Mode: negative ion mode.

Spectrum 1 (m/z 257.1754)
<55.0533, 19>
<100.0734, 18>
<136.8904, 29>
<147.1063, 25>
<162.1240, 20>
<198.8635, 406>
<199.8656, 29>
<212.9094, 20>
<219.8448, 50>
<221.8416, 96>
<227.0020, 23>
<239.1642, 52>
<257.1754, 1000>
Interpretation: Tentative composition C14H25O4-. Elutes at 70 s. Energy setting: 21.5.

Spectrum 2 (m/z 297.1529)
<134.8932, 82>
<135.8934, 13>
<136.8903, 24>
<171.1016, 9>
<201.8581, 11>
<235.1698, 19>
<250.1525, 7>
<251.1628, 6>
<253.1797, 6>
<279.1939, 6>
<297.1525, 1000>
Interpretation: Composition C16H25O3S-; not identified further. This scan alone may not settle the call. Elutes at 71 s. Energy setting: 21.5.

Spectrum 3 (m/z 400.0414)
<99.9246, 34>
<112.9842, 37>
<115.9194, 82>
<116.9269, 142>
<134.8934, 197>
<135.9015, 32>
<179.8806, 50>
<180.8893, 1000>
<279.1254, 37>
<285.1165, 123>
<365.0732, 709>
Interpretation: Likely inorganic or metal-containing ion. Elutes at 71 s. Energy setting: 21.5.

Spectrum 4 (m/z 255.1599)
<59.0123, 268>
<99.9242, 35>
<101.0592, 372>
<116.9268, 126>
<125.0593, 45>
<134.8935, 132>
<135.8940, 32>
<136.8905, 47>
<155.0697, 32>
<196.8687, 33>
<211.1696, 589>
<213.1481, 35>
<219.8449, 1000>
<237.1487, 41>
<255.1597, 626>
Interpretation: Tentative composition C14H23O4-. Much of the strong signal is not assigned to this ion. The spectrum may be mixed. Elutes at 74 s. Energy setting: 21.5.

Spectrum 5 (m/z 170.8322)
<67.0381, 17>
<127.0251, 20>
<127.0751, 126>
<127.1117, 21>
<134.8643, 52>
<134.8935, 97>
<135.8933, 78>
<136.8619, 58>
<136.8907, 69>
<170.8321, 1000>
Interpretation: Likely inorganic or metal-containing ion. Elutes at 74 s. Energy setting: 21.5.

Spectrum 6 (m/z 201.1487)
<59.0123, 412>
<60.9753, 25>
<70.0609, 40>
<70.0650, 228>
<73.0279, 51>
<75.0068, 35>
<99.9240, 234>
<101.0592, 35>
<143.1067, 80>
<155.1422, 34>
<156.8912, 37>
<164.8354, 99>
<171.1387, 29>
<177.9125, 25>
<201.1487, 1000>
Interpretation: Tentative composition C11H21O3-. Elutes at 70 s. Energy setting: 21.5.

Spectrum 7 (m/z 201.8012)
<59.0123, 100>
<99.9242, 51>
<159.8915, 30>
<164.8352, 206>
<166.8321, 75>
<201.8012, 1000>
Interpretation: Likely inorganic or metal-containing ion. The spectrum may be mixed. Elutes at 73 s. Energy setting: 21.5.

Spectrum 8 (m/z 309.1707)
<99.0072, 573>
<119.0851, 49>
<135.0799, 33>
<137.0957, 395>
<155.1063, 107>
<171.1015, 1000> [C9H15O3-]
<179.1067, 120> [C11H15O2-]
<193.1222, 65> [C12H17O2-]
<201.1122, 66> [C10H17O4-]
<209.1178, 41> [C12H17O3-]
<209.1538, 406> [C13H21O2-]
<219.1746, 129> [C15H23O- loss of C2H2O4]
<223.0962, 49>
<247.1693, 42> [C16H23O2- loss of CH2O3]
<265.1817, 69>
<265.2164, 52>
<273.1855, 65>
<281.1753, 46> [C16H25O4- loss of CO]
<291.1964, 524>
<309.1705, 639> [C17H25O5- (precursor)]
Interpretation: Ion C17H25O5-, likely [M-H]- of C17H26O5; structure open. This scan alone may not settle the call. The spectrum may be mixed. Elutes at 72 s. Energy setting: 21.5.

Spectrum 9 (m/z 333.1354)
<265.1476, 1000> [C12H25O4S- loss of CHNaO2]
Interpretation: Likely Dodecyl sulfate, CCCCCCCCCCCCOS(=O)(=O)O or a close isomer (C12H26O4S, [M-H+HCOONa]-). Another ion of the same compound would help confirm this. Elutes at 71 s. Energy setting: 21.5.

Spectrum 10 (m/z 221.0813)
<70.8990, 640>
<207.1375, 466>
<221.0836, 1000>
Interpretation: Composition C12H13O4-; not identified further. This scan alone may not settle the call. The spectrum may be mixed. Elutes at 71 s. Energy setting: 21.5.

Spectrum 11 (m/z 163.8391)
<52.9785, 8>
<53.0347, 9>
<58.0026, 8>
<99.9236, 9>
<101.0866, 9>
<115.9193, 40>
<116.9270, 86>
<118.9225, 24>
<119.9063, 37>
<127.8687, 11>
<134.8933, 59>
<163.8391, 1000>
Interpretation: Likely inorganic or metal-containing ion. Elutes at 73 s. Energy setting: 21.5.

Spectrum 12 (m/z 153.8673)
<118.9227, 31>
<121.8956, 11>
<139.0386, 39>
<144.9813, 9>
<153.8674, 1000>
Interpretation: Likely inorganic or metal-containing ion. Elutes at 72 s. Energy setting: 21.5.

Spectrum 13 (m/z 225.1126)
<99.9244, 33>
<179.1067, 1000> [C11H15O2- loss of CH2O2]
<181.1589, 45>
Interpretation: Tentative composition C12H17O4-. Elutes at 72 s. Energy setting: 21.5.

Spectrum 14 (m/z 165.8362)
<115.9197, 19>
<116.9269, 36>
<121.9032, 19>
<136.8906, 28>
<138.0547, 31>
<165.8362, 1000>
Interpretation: Likely inorganic or metal-containing ion. Elutes at 74 s. Energy setting: 21.5.

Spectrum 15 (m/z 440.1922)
<70.0755, 60>
<70.0799, 111>
<294.1716, 33>
<334.1658, 1000> [C18H24NO5-]
<394.1868, 263> [C20H28NO7- loss of CH2O2]
<395.1044, 40>
Interpretation: Composition C21H30NO9-; not identified further. This scan alone may not settle the call. Elutes at 74 s. Energy setting: 21.5.

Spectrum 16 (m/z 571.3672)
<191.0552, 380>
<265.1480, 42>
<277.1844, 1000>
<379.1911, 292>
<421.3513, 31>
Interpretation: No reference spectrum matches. Tentative formulas, best first: C25H56N4O6PS- (score 0.18, explains 94%). Elutes at 73 s. Energy setting: 21.5.

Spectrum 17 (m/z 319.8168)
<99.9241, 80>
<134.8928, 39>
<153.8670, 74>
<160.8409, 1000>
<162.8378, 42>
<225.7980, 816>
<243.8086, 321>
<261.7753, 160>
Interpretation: Likely inorganic or metal-containing ion. Elutes at 72 s. Energy setting: 21.5.

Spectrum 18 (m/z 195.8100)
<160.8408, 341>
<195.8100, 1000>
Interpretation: Likely inorganic or metal-containing ion. This scan alone may not settle the call. Elutes at 71 s. Energy setting: 21.5.

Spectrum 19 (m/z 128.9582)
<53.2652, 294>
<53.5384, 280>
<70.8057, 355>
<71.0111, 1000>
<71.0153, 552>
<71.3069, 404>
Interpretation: Likely inorganic or metal-containing ion. This scan alone may not settle the call. Elutes at 73 s. Energy setting: 21.5.

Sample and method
Organism: Solanum lycopersicum
MS platform: Thermo Q Exactive Plus Orbitrap
Sample: strain: Moneymaker; treatment: control (no waterlogging); material: roots; extract: isopropanol/chloroform/methanol lipid extraction; method: C30 reversed phase, negative mode; chromatography: Reversed phase; Thermo Accucore C30 (150 x 2.1mm,2.6um)
Project: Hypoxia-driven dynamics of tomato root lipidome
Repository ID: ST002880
